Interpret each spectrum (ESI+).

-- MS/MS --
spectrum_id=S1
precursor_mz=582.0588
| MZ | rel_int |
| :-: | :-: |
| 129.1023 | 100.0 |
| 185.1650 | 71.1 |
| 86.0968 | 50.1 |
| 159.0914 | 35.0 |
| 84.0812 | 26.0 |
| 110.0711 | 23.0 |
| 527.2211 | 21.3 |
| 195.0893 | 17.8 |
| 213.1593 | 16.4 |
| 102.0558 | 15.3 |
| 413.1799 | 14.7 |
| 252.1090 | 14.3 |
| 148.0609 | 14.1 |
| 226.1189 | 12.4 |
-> By mass alone: 159.0914 C10H11N2+, 110.0711 C5H8N3+, 102.0558 C4H8NO2+, 86.0968 C5H12N+, 84.0812 C5H10N+. Commonly read as 159.0914 (tryptophan immonium), 110.0711 (histidine immonium), 86.0968 (leucine or isoleucine immonium), though other structures fit. RT = 181 s

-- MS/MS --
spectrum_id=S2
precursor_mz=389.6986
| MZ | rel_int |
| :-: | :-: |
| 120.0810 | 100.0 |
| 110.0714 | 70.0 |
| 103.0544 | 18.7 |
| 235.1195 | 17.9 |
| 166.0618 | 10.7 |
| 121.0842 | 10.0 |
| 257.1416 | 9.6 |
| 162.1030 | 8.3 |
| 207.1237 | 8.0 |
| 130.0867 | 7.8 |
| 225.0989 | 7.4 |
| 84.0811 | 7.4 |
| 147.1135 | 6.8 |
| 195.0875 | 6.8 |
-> By mass alone: 130.0867 C6H12NO2+, 120.0810 C8H10N+, 103.0544 C8H7+, 84.0811 C5H10N+. Commonly read as 120.0810 (phenylalanine immonium), though other structures fit. RT = 181 s

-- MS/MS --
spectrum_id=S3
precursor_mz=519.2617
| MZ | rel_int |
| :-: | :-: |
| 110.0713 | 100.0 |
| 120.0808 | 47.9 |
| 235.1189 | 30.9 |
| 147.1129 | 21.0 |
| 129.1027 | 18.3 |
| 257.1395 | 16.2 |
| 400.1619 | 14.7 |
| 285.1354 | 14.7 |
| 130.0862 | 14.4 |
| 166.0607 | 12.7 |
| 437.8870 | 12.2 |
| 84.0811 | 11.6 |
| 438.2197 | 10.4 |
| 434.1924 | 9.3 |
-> By mass alone: 147.1129 C6H15N2O2+, 129.1027 C6H13N2O+, 120.0808 C8H10N+, 84.0811 C5H10N+. Commonly read as 120.0808 (phenylalanine immonium), though other structures fit. RT = 183 s

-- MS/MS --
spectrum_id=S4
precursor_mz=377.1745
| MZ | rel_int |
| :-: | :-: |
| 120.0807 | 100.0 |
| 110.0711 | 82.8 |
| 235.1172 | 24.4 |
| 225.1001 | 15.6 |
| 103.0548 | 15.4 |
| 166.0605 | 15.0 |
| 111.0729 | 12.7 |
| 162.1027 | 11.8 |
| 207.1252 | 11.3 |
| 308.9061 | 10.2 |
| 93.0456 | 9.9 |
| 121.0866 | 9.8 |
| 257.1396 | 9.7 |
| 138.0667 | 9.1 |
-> By mass alone: 120.0807 C8H10N+, 110.0711 C5H8N3+, 103.0548 C8H7+. Commonly read as 120.0807 (phenylalanine immonium), 110.0711 (histidine immonium), though other structures fit. RT = 185 s

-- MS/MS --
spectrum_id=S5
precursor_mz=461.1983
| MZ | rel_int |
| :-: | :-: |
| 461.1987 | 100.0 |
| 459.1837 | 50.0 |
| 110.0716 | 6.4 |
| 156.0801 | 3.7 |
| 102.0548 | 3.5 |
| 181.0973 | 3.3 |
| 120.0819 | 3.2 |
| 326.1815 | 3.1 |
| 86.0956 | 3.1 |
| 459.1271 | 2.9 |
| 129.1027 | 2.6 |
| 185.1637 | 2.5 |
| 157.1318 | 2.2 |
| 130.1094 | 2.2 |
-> By mass alone: 156.0801 C11H10N+, 129.1027 C6H13N2O+, 102.0548 C4H8NO2+, 86.0956 C5H12N+. RT = 187 s

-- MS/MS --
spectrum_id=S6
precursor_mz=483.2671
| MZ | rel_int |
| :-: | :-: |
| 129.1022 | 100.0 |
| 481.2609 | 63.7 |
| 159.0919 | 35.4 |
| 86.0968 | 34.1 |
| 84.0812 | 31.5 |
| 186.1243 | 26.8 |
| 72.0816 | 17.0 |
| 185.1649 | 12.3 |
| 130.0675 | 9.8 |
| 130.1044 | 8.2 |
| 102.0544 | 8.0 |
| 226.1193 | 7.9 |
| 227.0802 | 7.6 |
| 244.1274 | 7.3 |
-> By mass alone: 159.0919 C10H11N2+, 102.0544 C4H8NO2+, 86.0968 C5H12N+, 84.0812 C5H10N+, 72.0816 C4H10N+. Commonly read as 159.0919 (tryptophan immonium), 86.0968 (leucine or isoleucine immonium), 84.0812 (lysine or pipecolate immonium), though other structures fit. RT = 187 s

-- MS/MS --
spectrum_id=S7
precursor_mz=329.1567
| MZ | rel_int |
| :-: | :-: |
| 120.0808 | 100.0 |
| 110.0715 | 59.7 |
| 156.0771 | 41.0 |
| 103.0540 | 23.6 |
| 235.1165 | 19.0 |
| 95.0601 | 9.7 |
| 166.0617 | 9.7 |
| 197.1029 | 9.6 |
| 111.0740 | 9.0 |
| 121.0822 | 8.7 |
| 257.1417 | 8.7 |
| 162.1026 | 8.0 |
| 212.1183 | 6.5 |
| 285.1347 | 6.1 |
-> By mass alone: 120.0808 C8H10N+, 103.0540 C8H7+, 95.0601 C5H7N2+. Commonly read as 120.0808 (phenylalanine immonium), though other structures fit. RT = 188 s

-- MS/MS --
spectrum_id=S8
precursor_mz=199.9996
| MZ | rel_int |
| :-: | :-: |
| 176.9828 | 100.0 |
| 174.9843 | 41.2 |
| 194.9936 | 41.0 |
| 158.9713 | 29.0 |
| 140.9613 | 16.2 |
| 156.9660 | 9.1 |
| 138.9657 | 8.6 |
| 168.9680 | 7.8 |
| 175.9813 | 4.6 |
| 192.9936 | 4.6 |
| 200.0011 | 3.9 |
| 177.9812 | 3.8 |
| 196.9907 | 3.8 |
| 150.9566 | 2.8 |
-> Likely inorganic or metal-containing ion. RT = 193 s

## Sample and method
Sample origin: Mus musculus
Mass spectrometer: impact
Preparation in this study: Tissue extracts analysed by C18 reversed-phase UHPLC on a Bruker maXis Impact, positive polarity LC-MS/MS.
Run details: treatment: Candida colonization; method: C18 RP-UHPLC positive maXis Impact; material: vagina
MassIVE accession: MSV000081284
